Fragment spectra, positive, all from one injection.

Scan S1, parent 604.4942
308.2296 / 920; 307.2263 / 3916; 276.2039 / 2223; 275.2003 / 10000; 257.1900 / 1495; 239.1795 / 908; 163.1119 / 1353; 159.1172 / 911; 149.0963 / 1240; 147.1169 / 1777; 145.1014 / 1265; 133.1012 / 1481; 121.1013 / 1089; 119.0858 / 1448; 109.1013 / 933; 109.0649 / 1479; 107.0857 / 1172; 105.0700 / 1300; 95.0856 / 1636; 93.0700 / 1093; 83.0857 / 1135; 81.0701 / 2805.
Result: Ion C37H66NO5+, likely [M+NH4]+ of C37H62O5; structure open. This scan alone may not settle the call. Estimated probability 0.71. Retention 6.7 min.
Assigned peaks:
m/z 307.2263 C19H31O3+
m/z 275.2003 C18H27O2+
m/z 257.1900 C18H25O+
m/z 239.1795 C18H23+
m/z 163.1119 C11H15O+
m/z 159.1172 C12H15+
m/z 149.0963 C10H13O+
m/z 147.1169 C11H15+
m/z 145.1014 C11H13+
m/z 133.1012 C10H13+
m/z 121.1013 C9H13+
m/z 119.0858 C9H11+
m/z 109.1013 C8H13+
m/z 109.0649 C7H9O+
m/z 107.0857 C8H11+
m/z 105.0700 C8H9+
m/z 95.0856 C7H11+
m/z 93.0700 C7H9+
m/z 83.0857 C6H11+
m/z 81.0701 C6H9+

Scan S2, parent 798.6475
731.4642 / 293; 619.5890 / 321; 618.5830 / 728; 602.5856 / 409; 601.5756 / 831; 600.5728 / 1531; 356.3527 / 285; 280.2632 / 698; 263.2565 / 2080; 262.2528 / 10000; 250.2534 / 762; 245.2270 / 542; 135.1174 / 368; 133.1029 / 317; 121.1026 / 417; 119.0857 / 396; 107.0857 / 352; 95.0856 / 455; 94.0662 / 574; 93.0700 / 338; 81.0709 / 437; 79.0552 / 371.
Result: Tentatively the lipid HexCer 40:2;O3 (C46H87NO9, [M+H]+). Estimated probability 0.50. Retention 6.7 min.
Assigned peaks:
m/z 618.5830 C40H76NO3+
m/z 602.5856 C40H76NO2+
m/z 601.5756 C37H77O5+
m/z 600.5728 C40H74NO2+
m/z 280.2632 C18H34NO+
m/z 262.2528 C18H32N+
m/z 250.2534 C17H32N+
m/z 245.2270 C18H29+
m/z 95.0856 C7H11+
m/z 81.0709 C6H9+

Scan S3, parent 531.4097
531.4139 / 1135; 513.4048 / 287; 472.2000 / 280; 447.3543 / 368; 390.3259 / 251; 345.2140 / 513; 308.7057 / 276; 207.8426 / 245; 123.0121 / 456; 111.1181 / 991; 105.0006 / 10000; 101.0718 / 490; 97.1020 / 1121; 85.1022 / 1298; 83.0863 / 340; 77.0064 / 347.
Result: Likely CCCCCCCCCCCCOC(=O)CCSCCC(=O)OCCCCCCC(O)CCCCC or a close isomer (C30H58O5S, [M+H]+). This scan alone may not settle the call. Estimated probability 0.77. Retention 6.7 min.
Possible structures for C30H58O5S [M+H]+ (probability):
Didodecyl 3,3'-sulphinylbispropionate, CCCCCCCCCCCCOC(=O)CC[S+]([O-])CCC(=O)OCCCCCCCCCCCC 19%
CCCCCCCCCCCCOC(=O)CCSCCC(=O)OCCCCCCCCCCCCO (in silico) 6%
CCCCCCCCCCCCOC(=O)CCSCC(O)C(=O)OCCCCCCCCCCCC 3%
CCCCCCCCCCCCOC(=O)CCSCCC(=O)OCCCCCCC(O)CCCCC 3%
other 69%
Assigned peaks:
m/z 531.4139 C30H59O5S+ (precursor)
m/z 123.0121 C3H7O3S+
m/z 105.0006 C3H5O2S+
m/z 97.1020 C7H13+

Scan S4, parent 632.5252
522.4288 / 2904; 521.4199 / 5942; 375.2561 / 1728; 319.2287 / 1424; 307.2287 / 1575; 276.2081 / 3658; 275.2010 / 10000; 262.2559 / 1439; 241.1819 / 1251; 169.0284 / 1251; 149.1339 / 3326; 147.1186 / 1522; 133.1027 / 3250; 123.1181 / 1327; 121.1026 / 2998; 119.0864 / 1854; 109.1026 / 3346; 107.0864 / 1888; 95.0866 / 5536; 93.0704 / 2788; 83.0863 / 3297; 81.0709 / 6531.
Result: Tentative composition C39H70NO5+. Retention 6.7 min.
Assigned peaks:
m/z 522.4288 C32H58O5+•
m/z 521.4199 C32H57O5+
m/z 319.2287 C23H29N+•
m/z 307.2287 C22H29N+•
m/z 276.2081 C18H28O2+•
m/z 275.2010 C18H27O2+
m/z 241.1819 C17H23N+•
m/z 119.0864 C9H11+
m/z 107.0864 C8H11+
m/z 93.0704 C7H9+
m/z 83.0863 C6H11+
m/z 81.0709 C6H9+

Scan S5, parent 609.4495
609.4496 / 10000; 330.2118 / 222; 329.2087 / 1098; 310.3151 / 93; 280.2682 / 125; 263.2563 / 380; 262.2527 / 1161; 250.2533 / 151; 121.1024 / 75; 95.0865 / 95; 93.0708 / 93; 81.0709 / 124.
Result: Composition C37H62NaO5+; not identified further. This ion alone may not settle the call. Retention 6.7 min.

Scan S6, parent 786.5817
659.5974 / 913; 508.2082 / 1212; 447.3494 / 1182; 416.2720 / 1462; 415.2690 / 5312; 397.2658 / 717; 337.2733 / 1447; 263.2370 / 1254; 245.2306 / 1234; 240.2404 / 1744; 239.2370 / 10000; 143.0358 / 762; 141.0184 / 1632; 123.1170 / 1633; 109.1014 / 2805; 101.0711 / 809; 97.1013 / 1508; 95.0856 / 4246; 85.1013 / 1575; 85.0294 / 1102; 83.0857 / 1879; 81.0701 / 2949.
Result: Small ions: 123.1170 C9H15+, 109.1014 C8H13+, 101.0711 C4H9N2O+, 97.1013 C7H13+, 95.0856 C7H11+, 85.1013 C6H13+, 83.0857 C6H11+, 81.0701 C6H9+. Retention 6.7 min.

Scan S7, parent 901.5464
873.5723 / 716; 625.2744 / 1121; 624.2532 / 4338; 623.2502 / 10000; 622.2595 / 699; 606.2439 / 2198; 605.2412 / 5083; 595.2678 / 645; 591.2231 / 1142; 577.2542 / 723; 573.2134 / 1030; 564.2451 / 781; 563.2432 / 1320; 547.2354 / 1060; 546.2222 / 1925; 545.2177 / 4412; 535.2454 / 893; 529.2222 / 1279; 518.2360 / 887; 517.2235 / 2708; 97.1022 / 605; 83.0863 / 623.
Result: Ion C55H73N4O7+, likely [M+H]+ of C55H72N4O7; structure open. Likely class: Tetrapyrroles and derivatives. Estimated probability 0.86. Retention 6.7 min.
Possible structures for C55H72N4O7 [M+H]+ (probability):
C=Cc1c(C)c2cc3nc(c4c5[nH]c(cc6nc(cc1[nH]2)C(C=O)=C6CC)c(C)c5C(=O)C4(O)C(=O)OC)C(CCC(=O)OCC=C(C)CCCC(C)CCCC(C)CCCC(C)C)C3C 25%
other 75%
Assigned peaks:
m/z 623.2502 C35H35N4O7+
m/z 605.2412 C35H33N4O6+
m/z 595.2678 C37H39O7+
m/z 591.2231 C34H31N4O6+
m/z 573.2134 C34H29N4O5+
m/z 563.2432 C36H35O6+
m/z 547.2354 C33H31N4O4+
m/z 545.2177 C33H29N4O4+
m/z 535.2454 C30H35N2O7+
m/z 83.0863 C6H11+

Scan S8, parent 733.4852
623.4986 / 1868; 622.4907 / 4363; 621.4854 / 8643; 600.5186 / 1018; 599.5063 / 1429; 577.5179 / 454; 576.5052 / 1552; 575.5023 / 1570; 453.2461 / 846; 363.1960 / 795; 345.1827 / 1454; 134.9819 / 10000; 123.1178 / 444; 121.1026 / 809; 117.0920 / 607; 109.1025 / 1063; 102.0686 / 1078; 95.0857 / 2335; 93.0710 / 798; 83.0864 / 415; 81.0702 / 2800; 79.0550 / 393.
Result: Small ions: 95.0857 C7H11+, 81.0702 C6H9+. Retention 6.7 min.

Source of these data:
Species: Zea mays
Acquired on: Q-Exactive
Study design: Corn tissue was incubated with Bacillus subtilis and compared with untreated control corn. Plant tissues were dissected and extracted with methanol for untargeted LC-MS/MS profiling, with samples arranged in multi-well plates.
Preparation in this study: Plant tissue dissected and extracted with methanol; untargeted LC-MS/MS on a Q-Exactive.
Material: corn plant tissue
Treatment: untreated control
Extract: methanol
Project: Corn-Bacillus Interaction V
